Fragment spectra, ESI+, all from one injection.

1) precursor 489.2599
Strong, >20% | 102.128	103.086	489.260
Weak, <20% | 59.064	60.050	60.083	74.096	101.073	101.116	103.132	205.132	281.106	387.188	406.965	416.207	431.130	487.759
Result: By mass alone: 103.086 C4H11N2O+, 102.128 C6H16N+. No formula scored well. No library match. It comes off at 32 s.

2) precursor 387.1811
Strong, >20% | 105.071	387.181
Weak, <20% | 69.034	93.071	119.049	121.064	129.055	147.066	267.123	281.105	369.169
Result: Ion C22H27O6+, likely [M+H]+ of C22H26O6; structure open. Confidence 0.90. It comes off at 39 s.
Ranked candidates for C22H26O6 [M+H]+: Cc1ccc(C2OC3COC(c4ccc(C)cc4)OC3C(C(O)CO)O2)cc1 51%; Cc1ccc(C2OCC(C3OC(c4ccc(C)cc4)OC3C(O)CO)O2)cc1 5%; Cc1ccc(C2OCC(C(O)C(O)C3COC(c4ccc(C)cc4)O3)O2)cc1 4%; something else 40%
Peaks: 105.071 = C8H9+; 121.064 = C8H9O+; 147.066 = C6H11O4+; 267.123 = C14H19O5+; 369.169 = C22H25O5+ loss of H2O; 387.181 = C22H27O6+ precursor

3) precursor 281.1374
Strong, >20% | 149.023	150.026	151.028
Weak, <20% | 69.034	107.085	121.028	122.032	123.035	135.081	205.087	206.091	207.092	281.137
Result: The ion is C15H21O5+. A better scan would help confirm this. Some main peaks are unassigned, so the spectrum may be mixed. It comes off at 41 s.

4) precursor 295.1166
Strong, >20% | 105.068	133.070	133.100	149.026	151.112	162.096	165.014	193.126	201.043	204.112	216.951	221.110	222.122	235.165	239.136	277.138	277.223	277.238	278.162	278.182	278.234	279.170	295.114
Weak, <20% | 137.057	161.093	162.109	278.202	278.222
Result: Best ion formula, uncertain: C15H19O6+. A better scan would help confirm this. Some main peaks are unassigned, so the spectrum may be mixed. It comes off at 42 s.

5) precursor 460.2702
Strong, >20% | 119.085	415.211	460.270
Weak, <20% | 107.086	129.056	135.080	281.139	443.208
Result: Best ion formula, uncertain: C26H38NO6+. Confidence 0.59. It comes off at 43 s.
Peaks: 119.085 = C9H11+; 135.080 = C9H11O+; 281.139 = C15H21O5+; 415.211 = C24H31O6+ loss of C2H7N; 460.270 = C26H38NO6+ precursor

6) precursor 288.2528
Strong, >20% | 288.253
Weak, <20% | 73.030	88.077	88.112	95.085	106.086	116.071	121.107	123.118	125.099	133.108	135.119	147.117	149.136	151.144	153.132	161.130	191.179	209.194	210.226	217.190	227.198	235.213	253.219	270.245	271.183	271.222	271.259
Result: Best ion formula, uncertain: C16H34NO3+. A better scan would help confirm this. It comes off at 54 s.

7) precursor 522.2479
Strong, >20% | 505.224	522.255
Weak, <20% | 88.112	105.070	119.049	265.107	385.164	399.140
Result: Losses from the precursor: NH3 to 505.224. By mass alone: 105.070 C8H9+. Tentative formulas, best first: C28H35F3NO5+, score 0.22. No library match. It comes off at 58 s.

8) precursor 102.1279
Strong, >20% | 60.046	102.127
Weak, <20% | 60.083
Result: Best ion formula, uncertain: C6H16N+. It comes off at 59 s.

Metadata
Species: Homo sapiens
This injection: method: reversed-phase LC-MS positive mode QTOF; material: lipid standards; run type: standard
Data set: Metabolomics Workbench ST000743 - GNPS - Metabolomics of bariatric weight loss
